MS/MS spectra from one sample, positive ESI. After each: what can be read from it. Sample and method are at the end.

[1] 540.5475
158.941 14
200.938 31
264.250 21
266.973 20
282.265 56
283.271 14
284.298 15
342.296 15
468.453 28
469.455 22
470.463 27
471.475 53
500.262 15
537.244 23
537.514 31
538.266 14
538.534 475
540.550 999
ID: Ranked ion formulas (unconfirmed): C38H70N+ 0.12. Retention time: 696 s.

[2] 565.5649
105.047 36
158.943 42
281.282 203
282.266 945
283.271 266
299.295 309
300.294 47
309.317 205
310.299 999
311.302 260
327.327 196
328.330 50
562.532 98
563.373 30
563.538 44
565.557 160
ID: Ranked ion formulas (unconfirmed): C36H73N2O2+ 0.12. Retention time: 681 s.

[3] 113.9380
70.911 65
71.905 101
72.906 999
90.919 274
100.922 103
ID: Likely inorganic or metal-containing ion. Retention time: 749 s.

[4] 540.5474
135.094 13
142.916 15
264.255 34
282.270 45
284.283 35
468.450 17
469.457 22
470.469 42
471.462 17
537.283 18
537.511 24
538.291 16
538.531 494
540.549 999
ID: Ranked ion formulas (unconfirmed): C38H70N+ 0.11. Retention time: 693 s.

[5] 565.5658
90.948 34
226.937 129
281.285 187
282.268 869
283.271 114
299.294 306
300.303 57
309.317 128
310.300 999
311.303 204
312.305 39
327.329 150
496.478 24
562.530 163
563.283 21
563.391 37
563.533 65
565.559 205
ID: Ranked ion formulas (unconfirmed): C36H73N2O2+ 0.21. Retention time: 682 s.

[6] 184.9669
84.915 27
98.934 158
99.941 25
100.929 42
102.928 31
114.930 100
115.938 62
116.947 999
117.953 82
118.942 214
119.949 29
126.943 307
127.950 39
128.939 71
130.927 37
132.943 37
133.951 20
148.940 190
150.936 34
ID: Likely inorganic or metal-containing ion. Retention time: 738 s.

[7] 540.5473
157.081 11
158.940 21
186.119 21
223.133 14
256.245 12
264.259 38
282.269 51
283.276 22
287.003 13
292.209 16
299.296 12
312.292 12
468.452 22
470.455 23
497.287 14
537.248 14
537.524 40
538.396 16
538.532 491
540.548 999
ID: Ranked ion formulas (unconfirmed): C38H70N+ 0.11. Retention time: 678 s.

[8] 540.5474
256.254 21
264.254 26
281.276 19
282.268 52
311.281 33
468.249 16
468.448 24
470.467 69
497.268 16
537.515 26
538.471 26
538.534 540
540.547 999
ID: Ranked ion formulas (unconfirmed): C38H70N+ 0.15. Retention time: 715 s.

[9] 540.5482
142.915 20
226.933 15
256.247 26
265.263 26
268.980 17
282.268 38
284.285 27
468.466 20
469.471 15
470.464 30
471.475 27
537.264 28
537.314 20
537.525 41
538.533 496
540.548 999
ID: Ranked ion formulas (unconfirmed): C38H70N+ 0.12. Retention time: 719 s.

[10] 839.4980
142.913 12
158.943 8
184.059 9
253.122 10
270.978 14
288.991 10
291.177 10
423.367 10
581.238 14 C30H38NaO10+
583.255 172 C30H40NaO10+
584.255 38
585.254 19
613.479 13
614.482 19
615.507 12
643.361 9 C31H56NaO12+
775.073 8
836.694 10
837.480 166
837.703 18
839.497 999 C46H72NaO12+ (precursor)
ID: Tentative composition C46H72NaO12+. Likely class: Steroids and steroid derivatives. Retention time: 728 s.

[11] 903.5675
503.244 112
505.266 55
511.248 52
537.240 228
538.253 246
539.259 133
555.239 147 C34H35O7+
565.241 282 C33H33N4O5+
566.249 159 C35H36NO6+
581.223 151 C34H33N2O7+
581.284 101 C37H41O6+
583.276 48 C35H39N2O6+
587.264 68 C36H35N4O4+
606.244 95 C37H36NO7+
607.253 142 C35H35N4O6+
613.248 67
624.249 106
625.266 986 C35H37N4O7+
626.263 316
627.267 47
631.253 467
799.558 54
839.497 195 C54H67N2O6+ (loss of CH8N2O)
885.563 223
886.550 184
887.581 62
903.570 999 C55H75N4O7+ (precursor)
ID: [M+H]+ of C55H74N4O7; a weak lead is C=Cc1c(C)c2cc3nc(c4c5nc(cc6[nH]c(cc1[nH]2)c(C)c6CC)C(C)=C5C(=O)OC4(O)C(=O)OC)C(CCC(=O)OCC=C(C)CCCC(C)CCCC(C)CCCC(C)C)C3C or something close to it. This ion alone may not settle the call. Retention time: 718 s.

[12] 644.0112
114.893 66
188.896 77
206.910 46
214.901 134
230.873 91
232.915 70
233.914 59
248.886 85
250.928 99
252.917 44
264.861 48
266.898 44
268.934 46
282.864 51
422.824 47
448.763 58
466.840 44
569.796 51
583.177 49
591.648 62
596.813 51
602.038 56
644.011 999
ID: Likely inorganic or metal-containing ion. This scan alone may not settle the call. Retention time: 746 s.

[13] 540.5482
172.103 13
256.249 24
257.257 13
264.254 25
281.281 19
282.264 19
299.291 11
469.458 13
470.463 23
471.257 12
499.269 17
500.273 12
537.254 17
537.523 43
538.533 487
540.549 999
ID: Ranked ion formulas (unconfirmed): C38H70N+ 0.10. Retention time: 676 s.

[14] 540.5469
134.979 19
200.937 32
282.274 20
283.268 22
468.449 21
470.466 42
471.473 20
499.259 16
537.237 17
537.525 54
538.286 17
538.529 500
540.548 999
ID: Ranked ion formulas (unconfirmed): C38H70N+ 0.14. Retention time: 723 s.

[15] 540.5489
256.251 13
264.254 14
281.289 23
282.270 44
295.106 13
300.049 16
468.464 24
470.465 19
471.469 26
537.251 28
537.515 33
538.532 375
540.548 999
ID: Ranked ion formulas (unconfirmed): C38H70N+ 0.12. Retention time: 710 s.

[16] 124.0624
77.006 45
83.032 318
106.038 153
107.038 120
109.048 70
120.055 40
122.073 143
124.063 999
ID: Tentative composition C4H6N5+. Possibly formed in the source. Retention time: 732 s.

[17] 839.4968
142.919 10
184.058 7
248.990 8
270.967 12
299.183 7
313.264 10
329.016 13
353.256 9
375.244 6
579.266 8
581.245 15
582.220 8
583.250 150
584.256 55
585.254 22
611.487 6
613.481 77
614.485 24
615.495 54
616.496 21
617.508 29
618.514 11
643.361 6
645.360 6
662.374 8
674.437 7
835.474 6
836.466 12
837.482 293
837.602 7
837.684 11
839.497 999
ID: Tentative composition C46H72NaO12+. This scan alone may not settle the call. Retention time: 729 s.

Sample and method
Species: Cyanobacteria
Instrument: maXis
Method: C18 reversed phase, ESI, maXis Q-TOF
Title: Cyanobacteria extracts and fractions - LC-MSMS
